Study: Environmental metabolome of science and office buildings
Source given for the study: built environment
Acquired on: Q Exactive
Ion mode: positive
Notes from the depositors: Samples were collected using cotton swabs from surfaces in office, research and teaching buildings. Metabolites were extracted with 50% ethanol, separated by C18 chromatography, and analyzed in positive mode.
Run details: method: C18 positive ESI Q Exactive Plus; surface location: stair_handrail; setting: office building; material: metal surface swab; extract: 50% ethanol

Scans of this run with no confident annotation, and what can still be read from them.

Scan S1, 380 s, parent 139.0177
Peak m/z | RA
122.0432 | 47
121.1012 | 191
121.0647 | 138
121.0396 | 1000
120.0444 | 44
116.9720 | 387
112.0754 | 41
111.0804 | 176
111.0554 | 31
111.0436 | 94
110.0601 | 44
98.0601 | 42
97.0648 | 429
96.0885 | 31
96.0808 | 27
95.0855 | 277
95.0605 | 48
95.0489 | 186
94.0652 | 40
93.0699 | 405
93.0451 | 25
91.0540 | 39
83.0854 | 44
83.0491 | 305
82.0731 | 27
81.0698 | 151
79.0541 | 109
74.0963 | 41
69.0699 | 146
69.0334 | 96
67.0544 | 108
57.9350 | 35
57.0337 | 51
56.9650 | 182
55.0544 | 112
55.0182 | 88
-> Low-mass fragments fit 57.0337 C3H5O+, 55.0544 C4H7+.

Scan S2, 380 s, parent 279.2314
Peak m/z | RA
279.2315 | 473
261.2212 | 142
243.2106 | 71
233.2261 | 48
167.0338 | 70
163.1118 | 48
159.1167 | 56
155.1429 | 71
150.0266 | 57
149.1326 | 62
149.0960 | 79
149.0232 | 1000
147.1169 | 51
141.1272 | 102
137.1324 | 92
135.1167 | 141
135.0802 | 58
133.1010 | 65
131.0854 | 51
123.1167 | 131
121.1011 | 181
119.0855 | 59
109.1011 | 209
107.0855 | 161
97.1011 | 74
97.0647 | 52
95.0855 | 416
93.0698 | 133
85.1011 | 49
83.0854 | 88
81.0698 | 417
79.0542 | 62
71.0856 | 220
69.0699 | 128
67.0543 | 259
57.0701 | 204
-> The ion is C18H31O2+. Class: Fatty Acyls. Estimated probability 1.00.
Fragment ions: 57.0701 C4H9+; 67.0543 C5H7+; 69.0699 C5H9+; 71.0856 C5H11+; 79.0542 C6H7+; 81.0698 C6H9+; 83.0854 C6H11+; 85.1011 C6H13+; 93.0698 C7H9+; 95.0855 C7H11+; 97.0647 C6H9O+; 97.1011 C7H13+; 107.0855 C8H11+; 109.1011 C8H13+; 119.0855 C9H11+; 121.1011 C9H13+; 123.1167 C9H15+; 131.0854 C10H11+; 133.1010 C10H13+; 135.0802 C9H11O+; 135.1167 C10H15+; 137.1324 C10H17+; 141.1272 C9H17O+; 147.1169 C11H15+; 149.0960 C10H13O+; 149.1326 C11H17+; 155.1429 C10H19O+; 163.1118 C11H15O+; 233.2261 C17H29+; 243.2106 C18H27+; 261.2212 C18H29O+; 279.2315 C18H31O2+ (precursor)

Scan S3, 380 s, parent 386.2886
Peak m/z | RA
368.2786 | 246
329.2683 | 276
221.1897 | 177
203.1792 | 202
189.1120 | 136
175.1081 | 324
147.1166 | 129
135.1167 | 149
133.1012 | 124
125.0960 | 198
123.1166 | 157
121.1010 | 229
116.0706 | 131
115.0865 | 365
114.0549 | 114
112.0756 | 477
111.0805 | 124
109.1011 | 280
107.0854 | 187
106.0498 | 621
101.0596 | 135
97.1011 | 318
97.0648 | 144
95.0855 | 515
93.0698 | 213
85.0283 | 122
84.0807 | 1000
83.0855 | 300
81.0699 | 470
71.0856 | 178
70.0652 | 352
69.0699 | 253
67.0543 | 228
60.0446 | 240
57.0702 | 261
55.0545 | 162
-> Likely formula C21H39NO5 ([M+H]+, ion C21H40NO5+). This scan alone may not settle the call. Estimated probability 0.77.
Fragment ions: 55.0545 C4H7+; 57.0702 C4H9+; 60.0446 C2H6NO+; 67.0543 C5H7+; 69.0699 C5H9+; 70.0652 C4H8N+; 71.0856 C5H11+; 81.0699 C6H9+; 83.0855 C6H11+; 84.0807 C5H10N+; 85.0283 C4H5O2+; 93.0698 C7H9+; 95.0855 C7H11+; 97.0648 C6H9O+; 97.1011 C7H13+; 101.0596 C5H9O2+; 106.0498 C3H8NO3+; 107.0854 C8H11+; 109.1011 C8H13+; 111.0805 C7H11O+; 112.0756 C6H10NO+; 114.0549 C5H8NO2+; 116.0706 C5H10NO2+; 121.1010 C9H13+; 123.1166 C9H15+; 125.0960 C8H13O+; 133.1012 C10H13+; 135.1167 C10H15+; 147.1166 C11H15+; 189.1120 C9H17O4+; 203.1792 C15H23+; 221.1897 C15H25O+; 329.2683 C19H37O4+; 368.2786 C21H38NO4+

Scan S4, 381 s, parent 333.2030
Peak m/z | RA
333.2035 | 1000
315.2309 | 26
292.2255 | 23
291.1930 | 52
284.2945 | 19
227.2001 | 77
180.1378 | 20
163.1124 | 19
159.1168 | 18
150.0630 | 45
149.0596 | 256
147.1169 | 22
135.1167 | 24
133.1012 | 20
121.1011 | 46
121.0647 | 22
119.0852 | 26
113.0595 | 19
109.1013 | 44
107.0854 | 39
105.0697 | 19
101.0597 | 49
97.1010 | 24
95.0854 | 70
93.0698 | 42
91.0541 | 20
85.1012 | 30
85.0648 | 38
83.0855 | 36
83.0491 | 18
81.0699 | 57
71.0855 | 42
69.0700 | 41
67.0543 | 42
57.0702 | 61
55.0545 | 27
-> Tentative composition C18H30NaO4+. This ion alone may not settle the call. Estimated probability 0.86.
Fragment ions: 55.0545 C4H7+; 57.0702 C4H9+; 67.0543 C5H7+; 69.0700 C5H9+; 71.0855 C5H11+; 81.0699 C6H9+; 83.0491 C5H7O+; 83.0855 C6H11+; 85.0648 C5H9O+; 85.1012 C6H13+; 91.0541 C7H7+; 93.0698 C7H9+; 95.0854 C7H11+; 97.1010 C7H13+; 101.0597 C5H9O2+; 105.0697 C8H9+; 107.0854 C8H11+; 109.1013 C8H13+; 113.0595 C6H9O2+; 119.0852 C9H11+; 121.0647 C8H9O+; 121.1011 C9H13+; 133.1012 C10H13+; 135.1167 C10H15+; 147.1169 C11H15+; 149.0596 C9H9O2+; 159.1168 C12H15+; 163.1124 C11H15O+; 227.2001 C14H27O2+; 291.1930 C16H28NaO3+; 333.2035 C18H30NaO4+ (precursor)

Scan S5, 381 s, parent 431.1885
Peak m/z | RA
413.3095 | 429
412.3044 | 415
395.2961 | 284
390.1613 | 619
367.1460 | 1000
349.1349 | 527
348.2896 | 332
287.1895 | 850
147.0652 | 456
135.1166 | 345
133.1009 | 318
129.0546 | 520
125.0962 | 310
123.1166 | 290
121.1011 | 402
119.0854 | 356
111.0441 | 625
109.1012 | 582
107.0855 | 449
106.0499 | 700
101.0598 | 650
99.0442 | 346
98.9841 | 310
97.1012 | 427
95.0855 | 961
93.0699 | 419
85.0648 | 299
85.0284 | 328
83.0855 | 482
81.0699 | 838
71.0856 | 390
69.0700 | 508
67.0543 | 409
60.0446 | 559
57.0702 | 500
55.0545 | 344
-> Low-mass fragments fit 147.0652 C6H11O4+, 135.1166 C10H15+, 133.1009 C10H13+, 129.0546 C6H9O3+, 125.0962 C8H13O+, 123.1166 C9H15+, 121.1011 C9H13+, 119.0854 C9H11+, 111.0441 C6H7O2+, 109.1012 C8H13+, 107.0855 C8H11+, 106.0499 C3H8NO3+, 101.0598 C5H9O2+, 99.0442 C5H7O2+, 97.1012 C7H13+, 95.0855 C7H11+, 93.0699 C7H9+, 85.0648 C5H9O+, 85.0284 C4H5O2+, 83.0855 C6H11+, 81.0699 C6H9+, 71.0856 C5H11+, 69.0700 C5H9+, 67.0543 C5H7+, 60.0446 C2H6NO+, 57.0702 C4H9+, 55.0545 C4H7+.

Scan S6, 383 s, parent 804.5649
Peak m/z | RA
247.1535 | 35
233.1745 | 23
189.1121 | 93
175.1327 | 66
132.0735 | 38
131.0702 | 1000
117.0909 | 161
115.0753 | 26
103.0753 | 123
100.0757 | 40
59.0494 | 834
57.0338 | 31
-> Tentative composition C39H82NO15+. Estimated probability 0.69.
Ranked candidates for C39H78O15 [M+NH4]+: 0.11 CC(O)COC(C)COC(C)COC(C)COC(C)COC(C)COC(C)COC(C)COC(C)COC(C)COC(C)COC(C)COC(C)C(=O)O (in silico); 0.06 CC(O)COC(C)COC(C)COC(C)COC(C)COC(C)COC(C)COC(C)COC(C)COC(C)COC(C)COC(C)COCCC(=O)O; 0.83 not listed
Fragment ions: 59.0494 C3H7O+; 103.0753 C5H11O2+; 117.0909 C6H13O2+; 131.0702 C6H11O3+; 175.1327 C9H19O3+; 189.1121 C9H17O4+

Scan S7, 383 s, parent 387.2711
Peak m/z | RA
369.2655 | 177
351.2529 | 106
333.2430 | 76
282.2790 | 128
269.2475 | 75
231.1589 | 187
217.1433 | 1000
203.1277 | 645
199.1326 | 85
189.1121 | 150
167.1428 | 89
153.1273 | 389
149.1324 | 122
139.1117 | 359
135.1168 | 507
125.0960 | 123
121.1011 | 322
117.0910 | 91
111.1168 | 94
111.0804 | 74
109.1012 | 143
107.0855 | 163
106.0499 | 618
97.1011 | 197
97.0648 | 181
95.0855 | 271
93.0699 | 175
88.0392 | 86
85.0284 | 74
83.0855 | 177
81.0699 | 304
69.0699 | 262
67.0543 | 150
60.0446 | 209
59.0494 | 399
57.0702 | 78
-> Low-mass fragments fit 167.1428 C11H19O+, 153.1273 C10H17O+, 149.1324 C11H17+, 139.1117 C9H15O+, 135.1168 C10H15+, 125.0960 C8H13O+, 121.1011 C9H13+, 117.0910 C6H13O2+, 111.1168 C8H15+, 111.0804 C7H11O+, 109.1012 C8H13+, 107.0855 C8H11+, 106.0499 C3H8NO3+, 97.1011 C7H13+, 97.0648 C6H9O+, 95.0855 C7H11+, 93.0699 C7H9+, 88.0392 C3H6NO2+, 85.0284 C4H5O2+, 83.0855 C6H11+, 81.0699 C6H9+, 69.0699 C5H9+, 67.0543 C5H7+, 60.0446 C2H6NO+, 59.0494 C3H7O+, 57.0702 C4H9+.

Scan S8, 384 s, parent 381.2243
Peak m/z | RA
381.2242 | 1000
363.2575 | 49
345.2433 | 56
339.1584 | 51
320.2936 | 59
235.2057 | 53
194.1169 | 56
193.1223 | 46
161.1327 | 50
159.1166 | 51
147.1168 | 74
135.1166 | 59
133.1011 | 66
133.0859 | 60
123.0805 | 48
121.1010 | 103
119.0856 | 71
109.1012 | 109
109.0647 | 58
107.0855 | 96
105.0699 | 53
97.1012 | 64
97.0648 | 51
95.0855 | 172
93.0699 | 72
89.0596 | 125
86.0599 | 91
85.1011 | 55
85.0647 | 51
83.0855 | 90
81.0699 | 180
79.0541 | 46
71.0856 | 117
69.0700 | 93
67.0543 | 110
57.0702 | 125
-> Low-mass fragments fit 161.1327 C12H17+, 159.1166 C12H15+, 147.1168 C11H15+, 135.1166 C10H15+, 133.1011 C10H13+, 133.0859 C6H13O3+, 123.0805 C8H11O+, 121.1010 C9H13+, 119.0856 C9H11+, 109.1012 C8H13+, 109.0647 C7H9O+, 107.0855 C8H11+, 105.0699 C8H9+, 97.1012 C7H13+, 97.0648 C6H9O+, 95.0855 C7H11+, 93.0699 C7H9+, 89.0596 C4H9O2+, 86.0599 C4H8NO+, 85.1011 C6H13+, 85.0647 C5H9O+, 83.0855 C6H11+, 81.0699 C6H9+, 79.0541 C6H7+, 71.0856 C5H11+, 69.0700 C5H9+, 67.0543 C5H7+, 57.0702 C4H9+.

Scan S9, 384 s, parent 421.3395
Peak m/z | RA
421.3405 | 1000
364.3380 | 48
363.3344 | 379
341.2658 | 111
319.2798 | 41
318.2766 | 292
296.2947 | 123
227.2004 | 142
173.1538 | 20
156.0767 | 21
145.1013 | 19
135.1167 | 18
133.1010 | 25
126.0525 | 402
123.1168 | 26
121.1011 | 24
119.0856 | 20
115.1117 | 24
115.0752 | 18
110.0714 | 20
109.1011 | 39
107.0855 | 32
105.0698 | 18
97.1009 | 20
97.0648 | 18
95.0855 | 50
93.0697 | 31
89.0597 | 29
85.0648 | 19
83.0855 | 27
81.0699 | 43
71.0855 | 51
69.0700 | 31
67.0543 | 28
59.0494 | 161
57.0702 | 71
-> Tentatively pendecamaine, CCCCCCCCCCCCCCCC(=O)NCCC[N+](C)(C)CC(=O)[O-] or a related isomer (C23H46N2O3, [M+Na]+). Estimated probability 0.51.
Ranked candidates for C23H46N2O3 [M+Na]+: 0.51 pendecamaine, CCCCCCCCCCCCCCCC(=O)NCCC[N+](C)(C)CC(=O)[O-]; 0.07 CCCCCCCCC(CCCCCC)C([O-])=NCCC[N+](C)(C)CC(=O)O; 0.42 not listed
Fragment ions: 57.0702 C4H9+; 59.0494 C3H7O+; 67.0543 C5H7+; 69.0700 C5H9+; 71.0855 C5H11+; 81.0699 C6H9+; 83.0855 C6H11+; 85.0648 C5H9O+; 93.0697 C7H9+; 95.0855 C7H11+; 97.0648 C6H9O+; 97.1009 C7H13+; 105.0698 C8H9+; 107.0855 C8H11+; 109.1011 C8H13+; 115.0752 C6H11O2+; 115.1117 C7H15O+; 119.0856 C9H11+; 121.1011 C9H13+; 123.1168 C9H15+; 126.0525 C4H9NNaO2+; 133.1010 C10H13+; 135.1167 C10H15+; 145.1013 C11H13+; 173.1538 C10H21O2+; 227.2004 C14H27O2+; 296.2947 C19H38NO+; 318.2766 C19H37NNaO+; 363.3344 C21H44N2NaO+; 421.3405 C23H46N2NaO3+ (precursor)

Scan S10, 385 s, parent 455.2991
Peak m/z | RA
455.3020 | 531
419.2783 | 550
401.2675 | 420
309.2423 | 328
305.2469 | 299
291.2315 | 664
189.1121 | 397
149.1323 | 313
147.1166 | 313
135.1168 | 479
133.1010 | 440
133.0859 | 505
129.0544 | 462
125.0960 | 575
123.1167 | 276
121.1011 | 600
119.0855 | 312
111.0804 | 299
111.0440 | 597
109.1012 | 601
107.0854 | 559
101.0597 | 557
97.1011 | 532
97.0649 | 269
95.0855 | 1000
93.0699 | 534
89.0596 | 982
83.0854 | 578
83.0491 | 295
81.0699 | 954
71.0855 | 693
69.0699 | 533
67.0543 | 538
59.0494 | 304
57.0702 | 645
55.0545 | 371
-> Tentative composition C25H43O7+. This scan alone may not settle the call. Estimated probability 0.89.
Fragment ions: 55.0545 C4H7+; 57.0702 C4H9+; 59.0494 C3H7O+; 67.0543 C5H7+; 69.0699 C5H9+; 71.0855 C5H11+; 81.0699 C6H9+; 83.0491 C5H7O+; 83.0854 C6H11+; 93.0699 C7H9+; 95.0855 C7H11+; 97.0649 C6H9O+; 97.1011 C7H13+; 101.0597 C5H9O2+; 107.0854 C8H11+; 109.1012 C8H13+; 111.0440 C6H7O2+; 111.0804 C7H11O+; 119.0855 C9H11+; 121.1011 C9H13+; 123.1167 C9H15+; 125.0960 C8H13O+; 129.0544 C6H9O3+; 133.1010 C10H13+; 135.1168 C10H15+; 147.1166 C11H15+; 149.1323 C11H17+; 189.1121 C9H17O4+; 291.2315 C19H31O2+; 305.2469 C20H33O2+; 309.2423 C19H33O3+; 401.2675 C25H37O4+; 419.2783 C25H39O5+; 455.3020 C25H43O7+ (precursor)

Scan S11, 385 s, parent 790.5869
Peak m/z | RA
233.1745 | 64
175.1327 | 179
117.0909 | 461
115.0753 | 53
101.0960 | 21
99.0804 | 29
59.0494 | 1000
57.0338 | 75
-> [M+NH4]+ of C39H80O14, probably CC(O)COC(C)COC(C)COC(C)COC(C)COC(C)COC(C)COC(C)COC(C)COC(C)COC(C)COC(C)COC(C)CO. Class: Organooxygen compounds. Estimated probability 0.77.
Ranked candidates for C39H80O14 [M+NH4]+: 0.77 CC(O)COC(C)COC(C)COC(C)COC(C)COC(C)COC(C)COC(C)COC(C)COC(C)COC(C)COC(C)COC(C)CO; 0.23 not listed
Fragment ions: 57.0338 C3H5O+; 59.0494 C3H7O+; 115.0753 C6H11O2+; 117.0909 C6H13O2+; 175.1327 C9H19O3+; 233.1745 C12H25O4+

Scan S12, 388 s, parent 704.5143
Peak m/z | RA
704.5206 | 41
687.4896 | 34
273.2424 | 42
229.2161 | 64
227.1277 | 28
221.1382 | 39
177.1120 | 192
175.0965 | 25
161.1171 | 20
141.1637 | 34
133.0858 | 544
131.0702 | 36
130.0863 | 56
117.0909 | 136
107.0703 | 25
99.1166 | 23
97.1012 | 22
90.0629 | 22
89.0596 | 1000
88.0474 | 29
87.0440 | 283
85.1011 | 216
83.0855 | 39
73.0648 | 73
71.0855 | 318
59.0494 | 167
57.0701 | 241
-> Likely formula C34H70O13 ([M+NH4]+, ion C34H74NO13+). Class: Organooxygen compounds. Estimated probability 0.82.
Ranked candidates for C34H70O13 [M+NH4]+: 0.21 CCCCCCCCOCC(C)OCC(C)OCCOCCOCCOCCOCCOCCOCCOCCOCCOCCO (in silico); 0.79 not listed
Fragment ions: 57.0701 C4H9+; 59.0494 C3H7O+; 71.0855 C5H11+; 73.0648 C4H9O+; 85.1011 C6H13+; 87.0440 C4H7O2+; 89.0596 C4H9O2+; 117.0909 C6H13O2+; 133.0858 C6H13O3+; 177.1120 C8H17O4+; 229.2161 C14H29O2+; 273.2424 C16H33O3+; 704.5206 C34H74NO13+ (precursor)

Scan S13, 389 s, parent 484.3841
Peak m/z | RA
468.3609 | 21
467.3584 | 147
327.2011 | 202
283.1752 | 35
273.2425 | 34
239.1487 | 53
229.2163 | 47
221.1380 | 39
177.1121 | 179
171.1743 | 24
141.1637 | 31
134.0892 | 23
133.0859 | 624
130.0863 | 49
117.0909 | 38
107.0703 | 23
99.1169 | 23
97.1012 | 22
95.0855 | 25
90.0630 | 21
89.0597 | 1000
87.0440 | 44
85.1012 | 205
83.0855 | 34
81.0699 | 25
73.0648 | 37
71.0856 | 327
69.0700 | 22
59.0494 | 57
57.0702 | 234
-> Tentatively CCCCCCCCCCOCCOCCOCCOCCOCCOCCOCCO or a related isomer (C24H50O8, [M+NH4]+). Class: Organooxygen compounds. Estimated probability 0.67.
Ranked candidates for C24H50O8 [M+NH4]+: 0.67 CCCCCCCCCCOCCOCCOCCOCCOCCOCCOCCO; 0.33 not listed
Fragment ions: 57.0702 C4H9+; 59.0494 C3H7O+; 71.0856 C5H11+; 85.1012 C6H13+; 87.0440 C4H7O2+; 89.0597 C4H9O2+; 133.0859 C6H13O3+; 177.1121 C8H17O4+; 229.2163 C14H29O2+; 239.1487 C10H23O6+; 327.2011 C14H31O8+; 467.3584 C24H51O8+

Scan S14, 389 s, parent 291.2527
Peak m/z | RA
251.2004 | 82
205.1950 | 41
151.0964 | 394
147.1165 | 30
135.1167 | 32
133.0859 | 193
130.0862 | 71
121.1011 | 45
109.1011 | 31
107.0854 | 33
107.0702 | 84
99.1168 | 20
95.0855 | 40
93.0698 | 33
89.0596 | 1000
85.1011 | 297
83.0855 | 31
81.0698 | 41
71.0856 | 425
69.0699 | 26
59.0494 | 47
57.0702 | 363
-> Tentatively 2-[2-(2-decoxyethoxy)ethoxy]ethanol, CCCCCCCCCCOCCOCCOCCO or a related isomer (C16H34O4, [M+H]+). Class: Organooxygen compounds. Estimated probability 0.53.
Ranked candidates for C16H34O4 [M+H]+: 0.53 2-[2-(2-decoxyethoxy)ethoxy]ethanol, CCCCCCCCCCOCCOCCOCCO; 0.04 2-[2-(2-decan-2-yloxyethoxy)ethoxy]ethanol, CCCCCCCCC(C)OCCOCCOCCO; 0.43 not listed
Fragment ions: 57.0702 C4H9+; 59.0494 C3H7O+; 71.0856 C5H11+; 81.0698 C6H9+; 85.1011 C6H13+; 95.0855 C7H11+; 107.0702 C4H11O3+; 121.1011 C9H13+; 151.0964 C6H15O4+; 205.1950 C15H25+

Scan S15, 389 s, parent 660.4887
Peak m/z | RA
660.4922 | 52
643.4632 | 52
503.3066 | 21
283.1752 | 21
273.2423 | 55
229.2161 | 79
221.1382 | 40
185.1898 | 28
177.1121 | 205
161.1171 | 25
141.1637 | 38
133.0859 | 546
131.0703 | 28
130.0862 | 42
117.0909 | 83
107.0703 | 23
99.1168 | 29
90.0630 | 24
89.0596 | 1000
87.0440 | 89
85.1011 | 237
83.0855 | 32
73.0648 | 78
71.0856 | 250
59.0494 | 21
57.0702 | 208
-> Tentatively CCCCCCCCCCOCCOCCOCCOCCOCCOCCOCCOCCOCCOCCOCCO or a related isomer (C32H66O12, [M+NH4]+). Class: Organooxygen compounds. Estimated probability 0.60.
Ranked candidates for C32H66O12 [M+NH4]+: 0.60 CCCCCCCCCCOCCOCCOCCOCCOCCOCCOCCOCCOCCOCCOCCO; 0.40 not listed
Fragment ions: 57.0702 C4H9+; 71.0856 C5H11+; 73.0648 C4H9O+; 85.1011 C6H13+; 87.0440 C4H7O2+; 89.0596 C4H9O2+; 117.0909 C6H13O2+; 133.0859 C6H13O3+; 177.1121 C8H17O4+; 229.2161 C14H29O2+; 273.2423 C16H33O3+; 643.4632 C32H67O12+; 660.4922 C32H70NO12+ (precursor)

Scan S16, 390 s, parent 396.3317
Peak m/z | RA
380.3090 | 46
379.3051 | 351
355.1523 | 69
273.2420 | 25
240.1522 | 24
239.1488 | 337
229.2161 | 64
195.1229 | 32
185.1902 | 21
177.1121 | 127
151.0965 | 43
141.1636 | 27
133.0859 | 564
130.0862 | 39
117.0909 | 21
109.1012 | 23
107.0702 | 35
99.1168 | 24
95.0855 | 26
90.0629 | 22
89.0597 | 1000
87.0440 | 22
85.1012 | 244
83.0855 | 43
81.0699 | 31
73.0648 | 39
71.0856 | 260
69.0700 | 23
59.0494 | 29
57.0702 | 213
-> Tentatively 2-[2-[2-[2-(2-decoxyethoxy)ethoxy]ethoxy]ethoxy]ethanol, CCCCCCCCCCOCCOCCOCCOCCOCCO or a related isomer (C20H42O6, [M+NH4]+). Class: Organooxygen compounds. Estimated probability 0.52.
Ranked candidates for C20H42O6 [M+NH4]+: 0.52 2-[2-[2-[2-(2-decoxyethoxy)ethoxy]ethoxy]ethoxy]ethanol, CCCCCCCCCCOCCOCCOCCOCCOCCO; 0.06 CCCCC(C)CCCCOCCOCCOCCOCCOCCO; 0.05 CCCCCCC(C)CCOCCOCCOCCOCCOCCO; 0.04 CC(C)CCCCCCCOCCOCCOCCOCCOCCO; 0.04 CCCCCC(C)CCCOCCOCCOCCOCCOCCO; 0.29 not listed
Fragment ions: 57.0702 C4H9+; 71.0856 C5H11+; 83.0855 C6H11+; 85.1012 C6H13+; 89.0597 C4H9O2+; 133.0859 C6H13O3+; 151.0965 C6H15O4+; 177.1121 C8H17O4+; 239.1488 C10H23O6+; 379.3051 C20H43O6+
